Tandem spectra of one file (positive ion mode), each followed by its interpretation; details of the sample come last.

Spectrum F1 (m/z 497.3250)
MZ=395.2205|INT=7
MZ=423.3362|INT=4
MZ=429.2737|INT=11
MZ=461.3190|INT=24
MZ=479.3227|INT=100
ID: Ion formula C31H45O5+; adduct and structure open. A better scan would help confirm this. Some main peaks are unassigned, so the spectrum may be mixed. Retention time: 255 s.

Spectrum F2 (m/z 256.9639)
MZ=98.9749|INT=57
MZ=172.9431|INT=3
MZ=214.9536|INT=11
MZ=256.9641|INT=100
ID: Likely inorganic or metal-containing ion. Retention time: 255 s.

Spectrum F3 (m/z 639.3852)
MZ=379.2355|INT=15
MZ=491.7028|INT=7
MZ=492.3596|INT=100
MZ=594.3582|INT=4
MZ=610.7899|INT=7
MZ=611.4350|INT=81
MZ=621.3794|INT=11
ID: Best ion formula, uncertain: C36H56NaO8+. Retention time: 255 s.

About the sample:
Source given for the study: soil microbial community
Mass spectrometer: LTQ Orbitrap Velos Pro
Material: arid grassland soil
Treatment: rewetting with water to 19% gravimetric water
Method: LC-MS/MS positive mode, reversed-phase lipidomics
Time: 20 min after wet-up
Data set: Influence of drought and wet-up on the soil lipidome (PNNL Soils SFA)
